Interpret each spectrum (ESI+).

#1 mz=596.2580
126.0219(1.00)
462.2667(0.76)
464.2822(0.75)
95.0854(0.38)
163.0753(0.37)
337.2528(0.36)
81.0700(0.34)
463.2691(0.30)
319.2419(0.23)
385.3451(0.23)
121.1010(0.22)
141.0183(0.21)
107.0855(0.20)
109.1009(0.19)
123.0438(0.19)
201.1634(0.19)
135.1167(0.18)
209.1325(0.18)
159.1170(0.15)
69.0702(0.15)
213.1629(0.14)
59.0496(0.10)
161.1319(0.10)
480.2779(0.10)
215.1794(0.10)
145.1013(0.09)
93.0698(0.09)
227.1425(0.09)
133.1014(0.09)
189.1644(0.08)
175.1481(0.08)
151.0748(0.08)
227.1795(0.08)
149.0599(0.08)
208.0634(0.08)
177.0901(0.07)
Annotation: Tentatively 3-Sulfocholyltaurine, CC(CCC(=O)NCCS(=O)(=O)O)C1CCC2C3C(O)CC4CC(OS(=O)(=O)O)CCC4(C)C3CC(O)C12C or a related isomer (C26H45NO10S2, [M+H]+). Elutes at 5.0 min.
Peak assignments: m/z 59.0496 C3H7O+; m/z 69.0702 C5H9+; m/z 81.0700 C6H9+; m/z 93.0698 C7H9+; m/z 95.0854 C7H11+; m/z 107.0855 C8H11+; m/z 109.1009 C8H13+; m/z 121.1010 C9H13+; m/z 123.0438 C7H7O2+; m/z 126.0219 C2H8NO3S+; m/z 133.1014 C10H13+; m/z 135.1167 C10H15+; m/z 141.0183 C6H5O4+; m/z 145.1013 C11H13+; m/z 149.0599 C9H9O2+; m/z 151.0748 C9H11O2+; m/z 159.1170 C12H15+; m/z 161.1319 C12H17+; m/z 163.0753 C10H11O2+; m/z 175.1481 C13H19+; m/z 177.0901 C11H13O2+; m/z 189.1644 C14H21+; m/z 201.1634 C15H21+; m/z 208.0634 C7H14NO4S+; m/z 209.1325 C16H17+; m/z 213.1629 C16H21+; m/z 215.1794 C16H23+; m/z 227.1425 C16H19O+; m/z 227.1795 C17H23+; m/z 319.2419 C24H31+; m/z 337.2528 C24H33O+; m/z 462.2667 C22H40NO9+; m/z 464.2822 C22H42NO9+
Ranked candidates for C26H45NO10S2 [M+H]+: 3-Sulfocholyltaurine, CC(CCC(=O)NCCS(=O)(=O)O)C1CCC2C3C(O)CC4CC(OS(=O)(=O)O)CCC4(C)C3CC(O)C12C, p=13%; CC(CCC(=O)NCCS(=O)(=O)O)C1CCC2C3C(OS(=O)(=O)O)CC4CC(O)CCC4(C)C3CC(O)C12C, p=6%; other, p=81%

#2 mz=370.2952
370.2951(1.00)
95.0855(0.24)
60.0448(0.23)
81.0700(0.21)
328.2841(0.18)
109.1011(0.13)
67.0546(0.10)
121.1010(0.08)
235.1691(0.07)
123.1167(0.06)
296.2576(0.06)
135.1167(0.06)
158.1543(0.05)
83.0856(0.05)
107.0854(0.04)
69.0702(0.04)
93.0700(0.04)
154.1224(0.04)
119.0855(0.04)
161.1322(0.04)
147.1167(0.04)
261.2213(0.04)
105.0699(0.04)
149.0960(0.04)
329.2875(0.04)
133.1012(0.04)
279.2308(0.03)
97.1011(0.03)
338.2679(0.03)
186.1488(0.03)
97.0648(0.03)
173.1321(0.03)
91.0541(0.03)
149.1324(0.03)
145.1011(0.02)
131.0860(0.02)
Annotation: Best ion formula, uncertain: C21H40NO4+. Elutes at 5.1 min.
Peak assignments: m/z 60.0448 C2H6NO+; m/z 67.0546 C5H7+; m/z 69.0702 C5H9+; m/z 81.0700 C6H9+; m/z 83.0856 C6H11+; m/z 91.0541 C7H7+; m/z 93.0700 C7H9+; m/z 95.0855 C7H11+; m/z 97.0648 C6H9O+; m/z 97.1011 C7H13+; m/z 105.0699 C8H9+; m/z 107.0854 C8H11+; m/z 109.1011 C8H13+; m/z 119.0855 C9H11+; m/z 121.1010 C9H13+; m/z 123.1167 C9H15+; m/z 131.0860 C10H11+; m/z 133.1012 C10H13+; m/z 135.1167 C10H15+; m/z 145.1011 C11H13+; m/z 147.1167 C11H15+; m/z 149.0960 C10H13O+; m/z 149.1324 C11H17+; m/z 154.1224 C9H16NO+; m/z 158.1543 C9H20NO+; m/z 161.1322 C12H17+; m/z 173.1321 C13H17+; m/z 186.1488 C10H20NO2+; m/z 261.2213 C18H29O+; m/z 279.2308 C18H31O2+ loss of C3H9NO2; m/z 296.2576 C18H34NO2+ loss of C3H6O2; m/z 328.2841 C19H38NO3+ loss of C2H2O; m/z 338.2679 C20H36NO3+ loss of CH4O; m/z 370.2951 precursor

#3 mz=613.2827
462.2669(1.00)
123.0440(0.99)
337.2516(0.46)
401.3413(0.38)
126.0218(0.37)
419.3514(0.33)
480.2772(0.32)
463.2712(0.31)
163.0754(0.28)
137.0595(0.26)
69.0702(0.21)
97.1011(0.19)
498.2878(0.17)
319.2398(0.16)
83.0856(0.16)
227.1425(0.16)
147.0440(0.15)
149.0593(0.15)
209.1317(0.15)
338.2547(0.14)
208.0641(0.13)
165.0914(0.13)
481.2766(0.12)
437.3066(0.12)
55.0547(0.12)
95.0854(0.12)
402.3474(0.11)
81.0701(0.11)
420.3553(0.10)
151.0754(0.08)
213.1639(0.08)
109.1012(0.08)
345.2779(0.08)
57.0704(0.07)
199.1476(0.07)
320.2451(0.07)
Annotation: Tentatively 3-Sulfocholyltaurine, CC(CCC(=O)NCCS(=O)(=O)O)C1CCC2C3C(O)CC4CC(OS(=O)(=O)O)CCC4(C)C3CC(O)C12C or a related isomer (C26H45NO10S2, [M+NH4]+). Likely class: Steroids and steroid derivatives. A better scan would help confirm this. Elutes at 5.2 min.
Peak assignments: m/z 55.0547 C4H7+; m/z 57.0704 C4H9+; m/z 69.0702 C5H9+; m/z 81.0701 C6H9+; m/z 83.0856 C6H11+; m/z 95.0854 C7H11+; m/z 97.1011 C7H13+; m/z 109.1012 C8H13+; m/z 123.0440 C7H7O2+; m/z 126.0218 C2H8NO3S+; m/z 137.0595 C8H9O2+; m/z 147.0440 C9H7O2+; m/z 149.0593 C9H9O2+; m/z 151.0754 C9H11O2+; m/z 163.0754 C10H11O2+; m/z 165.0914 C10H13O2+; m/z 199.1476 C15H19+; m/z 208.0641 C7H14NO4S+; m/z 213.1639 C16H21+; m/z 227.1425 C16H19O+; m/z 345.2779 C23H37O2+; m/z 437.3066 C21H45N2O5S+; m/z 462.2669 C22H40NO9+; m/z 480.2772 C22H42NO10+
Ranked candidates for C26H45NO10S2 [M+NH4]+: 3-Sulfocholyltaurine, CC(CCC(=O)NCCS(=O)(=O)O)C1CCC2C3C(O)CC4CC(OS(=O)(=O)O)CCC4(C)C3CC(O)C12C, p=22%; CC(CCC(=O)NCCS(=O)(=O)O)C1CCC2C3C(OS(=O)(=O)O)CC4CC(O)CCC4(C)C3CC(O)C12C, p=11%; other, p=67%

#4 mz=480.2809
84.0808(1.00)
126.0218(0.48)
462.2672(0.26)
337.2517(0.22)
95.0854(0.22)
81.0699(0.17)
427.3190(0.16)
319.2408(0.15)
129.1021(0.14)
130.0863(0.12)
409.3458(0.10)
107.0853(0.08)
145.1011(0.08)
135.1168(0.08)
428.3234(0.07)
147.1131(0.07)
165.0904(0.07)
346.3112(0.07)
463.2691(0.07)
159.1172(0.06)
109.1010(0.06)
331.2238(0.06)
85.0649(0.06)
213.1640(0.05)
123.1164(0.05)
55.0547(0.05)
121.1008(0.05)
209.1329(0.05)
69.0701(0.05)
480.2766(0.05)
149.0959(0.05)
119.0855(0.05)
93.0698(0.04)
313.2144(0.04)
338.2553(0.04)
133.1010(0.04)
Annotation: Low-mass fragments fit 159.1172 C12H15+, 145.1011 C11H13+, 135.1168 C10H15+, 123.1164 C9H15+, 121.1008 C9H13+, 109.1010 C8H13+, 107.0853 C8H11+, 95.0854 C7H11+, 84.0808 C5H10N+, 81.0699 C6H9+, 69.0701 C5H9+, 55.0547 C4H7+. Commonly read as 84.0808 (lysine or pipecolate immonium), though other structures fit. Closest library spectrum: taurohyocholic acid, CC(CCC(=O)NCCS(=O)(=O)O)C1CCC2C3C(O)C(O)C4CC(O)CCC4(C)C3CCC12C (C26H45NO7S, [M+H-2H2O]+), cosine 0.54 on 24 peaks; too weak to name it. Elutes at 4.9 min.

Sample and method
Sample origin: Mus musculus
Acquired on: Q Exactive
Sample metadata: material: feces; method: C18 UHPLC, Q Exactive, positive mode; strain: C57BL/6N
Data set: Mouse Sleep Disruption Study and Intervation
